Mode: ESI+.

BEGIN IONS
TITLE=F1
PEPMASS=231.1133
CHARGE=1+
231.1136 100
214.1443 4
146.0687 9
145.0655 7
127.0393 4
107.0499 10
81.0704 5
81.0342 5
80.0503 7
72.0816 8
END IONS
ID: Ion formula probably C13H15N2O2+. Estimated probability 0.68. Retention time: 9.3 min.
Peak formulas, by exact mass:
- 72.0816 C4H10N+
- 80.0503 C5H6N+
- 81.0342 C5H5O+
- 81.0704 C6H9+
- 107.0499 C7H7O+
- 145.0655 C10H9O+ (loss of C3H6N2O)
- 231.1136 C13H15N2O2+ (precursor)

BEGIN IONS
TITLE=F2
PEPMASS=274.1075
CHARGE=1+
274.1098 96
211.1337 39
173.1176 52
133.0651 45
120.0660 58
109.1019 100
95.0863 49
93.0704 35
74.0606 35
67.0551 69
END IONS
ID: Tentative formulas, best first: C15H16NO4+ (71% of fragment height). Top candidate: [M+H]+ of C15H15NO4. If C15H16NO4+: main product ions: 133.0651 C9H9O+, 120.0660 C4H10NO3+, 95.0863 C7H11+, 93.0704 C7H9+, 74.0606 C3H8NO+, 67.0551 C5H7+. Retention time: 9.2 min.

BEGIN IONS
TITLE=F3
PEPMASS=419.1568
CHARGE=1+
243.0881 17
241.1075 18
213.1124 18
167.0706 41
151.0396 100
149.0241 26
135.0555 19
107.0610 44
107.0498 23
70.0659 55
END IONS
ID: By mass alone: 107.0610 C6H7N2+, 107.0498 C7H7O+, 70.0659 C4H8N+. Possible markers: 70.0659 (proline immonium). Tentative formulas, best first: C19H23N4O7+ (84% of fragment height). Retention time: 9.3 min.

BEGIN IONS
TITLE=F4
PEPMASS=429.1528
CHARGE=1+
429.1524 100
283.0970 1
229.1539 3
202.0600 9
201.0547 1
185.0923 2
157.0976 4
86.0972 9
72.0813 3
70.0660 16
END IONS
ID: By mass alone: 157.0976 C7H13N2O2+, 86.0972 C5H12N+, 72.0813 C4H10N+, 70.0660 C4H8N+. Possible markers: 86.0972 (leucine or isoleucine immonium), 70.0660 (proline immonium). Retention time: 9.3 min.

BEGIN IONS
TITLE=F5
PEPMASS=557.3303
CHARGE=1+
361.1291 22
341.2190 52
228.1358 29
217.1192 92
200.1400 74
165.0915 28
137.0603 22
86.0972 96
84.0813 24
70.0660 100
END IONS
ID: Likely formula C25H44N6O8 ([M+H]+, ion C25H45N6O8+). Likely class: Polypeptides. Estimated probability 0.88. Retention time: 8.9 min.
Peak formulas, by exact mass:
- 70.0660 C4H8N+
- 84.0813 C5H10N+
- 86.0972 C5H12N+
- 137.0603 C8H9O2+
- 165.0915 C10H13O2+
- 200.1400 C9H18N3O2+
- 217.1192 C9H17N2O4+
- 228.1358 C10H18N3O3+
- 341.2190 C15H33O8+

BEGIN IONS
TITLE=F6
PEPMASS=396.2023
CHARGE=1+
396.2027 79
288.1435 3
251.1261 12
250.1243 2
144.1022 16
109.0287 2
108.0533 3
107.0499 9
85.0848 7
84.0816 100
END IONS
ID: Ion formula probably C20H30NO7+. Estimated probability 0.72. Retention time: 9.1 min.
Peak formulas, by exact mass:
- 84.0816 C5H10N+
- 107.0499 C7H7O+
- 144.1022 C7H14NO2+
- 396.2027 C20H30NO7+ (precursor)

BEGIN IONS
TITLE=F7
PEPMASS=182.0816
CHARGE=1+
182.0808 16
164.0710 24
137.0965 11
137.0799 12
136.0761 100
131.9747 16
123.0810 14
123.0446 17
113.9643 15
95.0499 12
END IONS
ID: Likely formula C9H11NO3 ([M+H]+, ion C9H12NO3+). Estimated probability 0.84. Retention time: 9.2 min.
Peak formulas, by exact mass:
- 95.0499 C6H7O+ (loss of C3H5NO2)
- 123.0446 C7H7O2+ (loss of C2H5NO)
- 123.0810 C8H11O+ (loss of CHNO2)
- 136.0761 C8H10NO+ (loss of CH2O2)
- 164.0710 C9H10NO2+ (loss of H2O)
- 182.0808 C9H12NO3+ (precursor)

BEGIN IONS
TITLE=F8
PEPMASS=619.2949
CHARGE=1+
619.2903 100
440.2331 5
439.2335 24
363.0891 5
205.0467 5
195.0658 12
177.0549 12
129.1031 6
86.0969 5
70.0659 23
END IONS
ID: Losses from the precursor: C6H12O6 to 439.2335. By mass alone: 129.1031 C6H13N2O+, 86.0969 C5H12N+, 70.0659 C4H8N+. Possible markers: 86.0969 (leucine or isoleucine immonium), 70.0659 (proline immonium). Retention time: 9.0 min.

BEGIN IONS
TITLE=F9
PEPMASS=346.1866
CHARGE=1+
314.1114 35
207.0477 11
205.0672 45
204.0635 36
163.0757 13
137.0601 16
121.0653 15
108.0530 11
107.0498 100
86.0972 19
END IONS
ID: Ion formula probably C16H28NO7+. Estimated probability 0.65. Retention time: 8.9 min.
Peak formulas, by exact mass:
- 107.0498 C7H7O+
- 121.0653 C8H9O+
- 137.0601 C8H9O2+
- 163.0757 C10H11O2+

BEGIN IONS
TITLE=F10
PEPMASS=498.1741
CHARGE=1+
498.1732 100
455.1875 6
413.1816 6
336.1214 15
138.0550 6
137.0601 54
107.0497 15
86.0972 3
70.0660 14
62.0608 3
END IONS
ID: Tentatively COc1cc(C=CC(=O)NCCc2ccc(O)cc2)ccc1OC1OC(CO)C(O)C(O)C1O or a related isomer (C24H29NO9, [M+Na]+). Likely class: Organooxygen compounds. This ion alone may not settle the call. Estimated probability 0.51. Retention time: 9.0 min.
Peak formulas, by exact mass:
- 62.0608 C2H8NO+
- 70.0660 C4H8N+
- 86.0972 C5H12N+
- 107.0497 C7H7O+
- 137.0601 C8H9O2+
- 138.0550 C7H8NO2+
- 336.1214 C17H20O7+•
- 498.1732 C24H29NNaO9+ (precursor)

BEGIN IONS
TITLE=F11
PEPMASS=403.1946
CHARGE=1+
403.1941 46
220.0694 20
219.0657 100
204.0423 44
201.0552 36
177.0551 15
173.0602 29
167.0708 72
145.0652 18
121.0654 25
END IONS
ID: By mass alone: 145.0652 C10H9O+, 121.0654 C8H9O+. Retention time: 9.3 min.

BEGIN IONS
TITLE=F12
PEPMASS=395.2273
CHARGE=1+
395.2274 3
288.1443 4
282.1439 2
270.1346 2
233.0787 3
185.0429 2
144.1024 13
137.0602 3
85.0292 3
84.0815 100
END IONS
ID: Ion formula probably C17H32N4NaO5+. This ion alone may not settle the call. Estimated probability 0.81. Retention time: 9.0 min.
Peak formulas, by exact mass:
- 84.0815 C5H10N+
- 144.1024 C7H14NO2+
- 395.2274 C17H32N4NaO5+ (precursor)

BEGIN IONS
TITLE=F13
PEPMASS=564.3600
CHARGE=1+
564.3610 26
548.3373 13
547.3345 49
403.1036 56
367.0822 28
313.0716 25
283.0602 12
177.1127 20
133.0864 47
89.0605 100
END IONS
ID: [M+NH4]+ of C24H50O13; probably dodecaethylene glycol, OCCOCCOCCOCCOCCOCCOCCOCCOCCOCCOCCOCCO or a near isomer. Likely class: Organooxygen compounds. Estimated probability 0.84. Retention time: 9.3 min.
Peak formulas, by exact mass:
- 89.0605 C4H9O2+
- 133.0864 C6H13O3+
- 177.1127 C8H17O4+
- 547.3345 C24H51O13+ (loss of NH3)
- 564.3610 C24H54NO13+ (precursor)
Chance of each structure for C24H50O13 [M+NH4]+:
- dodecaethylene glycol, OCCOCCOCCOCCOCCOCCOCCOCCOCCOCCOCCOCCO 39%
- other 61%

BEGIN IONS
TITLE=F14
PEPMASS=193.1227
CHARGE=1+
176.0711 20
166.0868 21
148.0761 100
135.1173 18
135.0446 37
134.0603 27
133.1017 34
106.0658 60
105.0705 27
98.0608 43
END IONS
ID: Losses from the precursor: C2H4O2 to 133.1017. By mass alone: 148.0761 C9H10NO+, 135.1173 C10H15+, 134.0603 C8H8NO+, 133.1017 C10H13+, 105.0705 C8H9+. Retention time: 8.9 min.

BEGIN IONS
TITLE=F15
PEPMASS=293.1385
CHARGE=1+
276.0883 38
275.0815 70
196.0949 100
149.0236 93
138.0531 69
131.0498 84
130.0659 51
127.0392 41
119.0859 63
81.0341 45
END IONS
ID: By mass alone: 130.0659 C9H8N+, 127.0392 C6H7O3+, 119.0859 C9H11+, 81.0341 C5H5O+. Possible markers: 130.0659 (indole methylene). Retention time: 9.1 min.

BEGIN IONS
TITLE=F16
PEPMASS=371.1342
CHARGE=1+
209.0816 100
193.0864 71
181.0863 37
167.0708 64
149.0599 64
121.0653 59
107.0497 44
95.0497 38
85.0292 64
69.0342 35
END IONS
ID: Losses from the precursor: C6H10O5 to 209.0816. By mass alone: 121.0653 C8H9O+, 107.0497 C7H7O+, 95.0497 C6H7O+, 85.0292 C4H5O2+, 69.0342 C4H5O+. Retention time: 9.1 min.

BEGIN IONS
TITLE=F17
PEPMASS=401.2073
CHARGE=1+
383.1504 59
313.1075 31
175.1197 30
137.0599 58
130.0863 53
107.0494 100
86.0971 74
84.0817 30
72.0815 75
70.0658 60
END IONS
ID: Ion formula probably C22H29N2O5+. Estimated probability 0.51. Retention time: 9.2 min.
Peak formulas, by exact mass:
- 70.0658 C4H8N+
- 72.0815 C4H10N+
- 84.0817 C5H10N+
- 86.0971 C5H12N+
- 107.0494 C7H7O+
- 130.0863 C6H12NO2+
- 137.0599 C8H9O2+

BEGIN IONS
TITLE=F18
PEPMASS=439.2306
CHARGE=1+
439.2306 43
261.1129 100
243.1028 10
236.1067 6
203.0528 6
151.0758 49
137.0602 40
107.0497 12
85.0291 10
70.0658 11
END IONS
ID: By mass alone: 107.0497 C7H7O+, 85.0291 C4H5O2+, 70.0658 C4H8N+. Retention time: 9.2 min.

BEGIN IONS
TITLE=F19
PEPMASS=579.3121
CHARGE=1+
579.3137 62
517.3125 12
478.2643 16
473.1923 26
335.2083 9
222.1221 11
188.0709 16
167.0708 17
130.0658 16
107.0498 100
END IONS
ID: Likely formula C25H44N6O8 ([M+Na]+, ion C25H44N6NaO8+). Likely class: Polypeptides. This ion alone may not settle the call. Estimated probability 0.87. Retention time: 8.9 min.
Peak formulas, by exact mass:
- 107.0498 C7H7O+
- 130.0658 C9H8N+
- 167.0708 C9H11O3+
- 188.0709 C11H10NO2+
- 222.1221 C9H17N3NaO2+
- 517.3125 C24H42N6NaO5+ (loss of CH2O3)
- 579.3137 C25H44N6NaO8+ (precursor)

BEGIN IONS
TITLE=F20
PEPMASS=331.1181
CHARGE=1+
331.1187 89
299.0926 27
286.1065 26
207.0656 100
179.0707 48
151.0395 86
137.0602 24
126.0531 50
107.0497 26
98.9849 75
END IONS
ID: Likely formula C18H18O6 ([M+H]+, ion C18H19O6+). Estimated probability 0.79. Retention time: 9.3 min.
Peak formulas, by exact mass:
- 107.0497 C7H7O+
- 137.0602 C8H9O2+
- 151.0395 C8H7O3+
- 179.0707 C10H11O3+
- 207.0656 C11H11O4+
- 299.0926 C17H15O5+ (loss of CH4O)
- 331.1187 C18H19O6+ (precursor)

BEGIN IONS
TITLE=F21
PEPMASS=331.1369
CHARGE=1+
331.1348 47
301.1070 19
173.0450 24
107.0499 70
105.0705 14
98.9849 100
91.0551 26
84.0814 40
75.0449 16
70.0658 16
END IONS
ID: By mass alone: 107.0499 C7H7O+, 105.0705 C8H9+, 91.0551 C7H7+, 84.0814 C5H10N+, 75.0449 C3H7O2+, 70.0658 C4H8N+. Possible markers: 91.0551 (benzyl or tropylium), 84.0814 (lysine or pipecolate immonium), 70.0658 (proline immonium). Retention time: 9.0 min.

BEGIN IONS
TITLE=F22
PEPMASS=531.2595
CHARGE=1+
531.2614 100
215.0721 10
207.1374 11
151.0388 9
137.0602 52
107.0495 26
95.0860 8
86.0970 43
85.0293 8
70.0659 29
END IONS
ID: Likely formula C25H40N4O6 ([M+K]+, ion C25H40KN4O6+). This ion alone may not settle the call. Estimated probability 0.80. Retention time: 9.0 min.
Peak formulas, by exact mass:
- 70.0659 C4H8N+
- 85.0293 C4H5O2+
- 86.0970 C5H12N+
- 95.0860 C7H11+
- 107.0495 C7H7O+
- 137.0602 C8H9O2+
- 207.1374 C11H17N3O+•
- 215.0721 C13H11O3+
- 531.2614 C25H40KN4O6+ (precursor)

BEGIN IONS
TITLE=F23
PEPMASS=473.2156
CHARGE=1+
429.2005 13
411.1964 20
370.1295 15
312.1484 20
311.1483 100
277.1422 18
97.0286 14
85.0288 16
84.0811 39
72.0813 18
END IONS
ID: By mass alone: 97.0286 C5H5O2+, 85.0288 C4H5O2+, 84.0811 C5H10N+, 72.0813 C4H10N+. Possible markers: 84.0811 (lysine or pipecolate immonium). Retention time: 9.3 min.

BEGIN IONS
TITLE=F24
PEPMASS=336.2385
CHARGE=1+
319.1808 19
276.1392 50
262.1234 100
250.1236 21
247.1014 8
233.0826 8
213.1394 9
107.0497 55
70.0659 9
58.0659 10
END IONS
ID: By mass alone: 107.0497 C7H7O+, 70.0659 C4H8N+, 58.0659 C3H8N+. Retention time: 8.8 min.

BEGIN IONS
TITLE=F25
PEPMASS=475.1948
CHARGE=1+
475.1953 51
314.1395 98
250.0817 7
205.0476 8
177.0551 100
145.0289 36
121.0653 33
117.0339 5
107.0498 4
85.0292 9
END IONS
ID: By mass alone: 121.0653 C8H9O+, 85.0292 C4H5O2+. Retention time: 9.1 min.

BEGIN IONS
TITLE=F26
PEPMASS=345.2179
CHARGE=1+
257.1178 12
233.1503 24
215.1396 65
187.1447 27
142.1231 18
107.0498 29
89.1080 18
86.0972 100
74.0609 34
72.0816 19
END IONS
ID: Tentative formulas, best first: C20H29N2O3+ (81% of fragment height). Top candidate: [M+H]+ of C20H28N2O3. If C20H29N2O3+: main product ions: 257.1178 C16H17O3+, 215.1396 C10H19N2O3+, 187.1447 C9H19N2O2+, 142.1231 C8H16NO+, 107.0498 C7H7O+, 89.1080 C4H13N2+, 86.0972 C5H12N+, 74.0609 C3H8NO+, 72.0816 C4H10N+. Retention time: 9.1 min.

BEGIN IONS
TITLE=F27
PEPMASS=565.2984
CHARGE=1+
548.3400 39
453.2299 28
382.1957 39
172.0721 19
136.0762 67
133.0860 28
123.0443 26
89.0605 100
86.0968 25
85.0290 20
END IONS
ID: Likely formula C26H40N6O8 ([M+H]+, ion C26H41N6O8+). This scan alone may not settle the call. Estimated probability 0.89. Retention time: 9.3 min.
Peak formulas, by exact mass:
- 85.0290 C4H5O2+
- 86.0968 C5H12N+
- 89.0605 C4H9O2+
- 123.0443 C7H7O2+
- 133.0860 C6H13O3+
- 136.0762 C8H10NO+
- 172.0721 C6H10N3O3+
- 382.1957 C13H28N5O8+

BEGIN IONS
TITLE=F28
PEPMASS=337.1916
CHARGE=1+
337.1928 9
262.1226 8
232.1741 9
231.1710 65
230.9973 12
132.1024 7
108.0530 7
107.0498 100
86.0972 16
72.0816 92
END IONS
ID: By mass alone: 132.1024 C6H14NO2+, 107.0498 C7H7O+, 86.0972 C5H12N+, 72.0816 C4H10N+. Possible markers: 86.0972 (leucine or isoleucine immonium). Retention time: 8.9 min.

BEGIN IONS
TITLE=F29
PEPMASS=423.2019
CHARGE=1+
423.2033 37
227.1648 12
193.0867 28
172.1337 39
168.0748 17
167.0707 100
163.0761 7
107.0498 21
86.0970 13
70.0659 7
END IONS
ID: By mass alone: 172.1337 C9H18NO2+, 107.0498 C7H7O+, 86.0970 C5H12N+, 70.0659 C4H8N+. Retention time: 8.8 min.

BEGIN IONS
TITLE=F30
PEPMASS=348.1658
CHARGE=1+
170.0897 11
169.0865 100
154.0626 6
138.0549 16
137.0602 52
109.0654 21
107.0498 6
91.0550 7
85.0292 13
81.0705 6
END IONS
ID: Tentatively COc1cc(C)cc(OC)c1OC1OC(CO)C(O)C(O)C1O or a related isomer (C15H22O8, [M+NH4]+). Estimated probability 0.50. Retention time: 9.0 min.
Peak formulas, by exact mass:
- 81.0705 C6H9+
- 85.0292 C4H5O2+
- 91.0550 C7H7+
- 107.0498 C7H7O+
- 109.0654 C7H9O+
- 137.0602 C8H9O2+
- 169.0865 C9H13O3+
Chance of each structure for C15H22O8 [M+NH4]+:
- COc1cc(C)cc(OC)c1OC1OC(CO)C(O)C(O)C1O 14%
- other 86%

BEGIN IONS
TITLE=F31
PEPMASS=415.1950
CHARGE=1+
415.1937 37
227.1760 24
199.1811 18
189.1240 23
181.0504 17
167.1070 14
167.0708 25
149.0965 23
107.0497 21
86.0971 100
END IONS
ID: By mass alone: 149.0965 C10H13O+, 107.0497 C7H7O+, 86.0971 C5H12N+. Possible markers: 86.0971 (leucine or isoleucine immonium). Retention time: 9.2 min.

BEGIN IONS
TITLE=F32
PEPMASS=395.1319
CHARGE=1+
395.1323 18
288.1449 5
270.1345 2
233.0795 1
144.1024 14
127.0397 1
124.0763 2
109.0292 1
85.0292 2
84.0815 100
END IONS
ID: By mass alone: 144.1024 C7H14NO2+, 84.0815 C5H10N+. Possible markers: 84.0815 (lysine or pipecolate immonium). Retention time: 9.0 min.

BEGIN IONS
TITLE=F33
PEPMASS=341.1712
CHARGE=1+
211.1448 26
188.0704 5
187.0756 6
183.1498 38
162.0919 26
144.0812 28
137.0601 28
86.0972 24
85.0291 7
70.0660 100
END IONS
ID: Likely formula C16H24N2O6 ([M+H]+, ion C16H25N2O6+). Estimated probability 0.78. Retention time: 9.0 min.
Peak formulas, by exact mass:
- 70.0660 C4H8N+
- 85.0291 C4H5O2+
- 86.0972 C5H12N+
- 137.0601 C8H9O2+
- 144.0812 C10H10N+
- 162.0919 C10H12NO+
- 183.1498 C10H19N2O+
- 187.0756 C12H11O2+
- 211.1448 C11H19N2O2+

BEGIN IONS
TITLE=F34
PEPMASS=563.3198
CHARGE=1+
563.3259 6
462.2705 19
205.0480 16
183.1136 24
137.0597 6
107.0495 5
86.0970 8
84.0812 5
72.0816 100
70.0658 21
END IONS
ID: By mass alone: 107.0495 C7H7O+, 86.0970 C5H12N+, 72.0816 C4H10N+, 70.0658 C4H8N+. Possible markers: 70.0658 (proline immonium). Retention time: 8.9 min.

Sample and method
Sample origin: Cyrtopodium glutiniferum
Mass spectrometer: Q Exactive Plus
Preparation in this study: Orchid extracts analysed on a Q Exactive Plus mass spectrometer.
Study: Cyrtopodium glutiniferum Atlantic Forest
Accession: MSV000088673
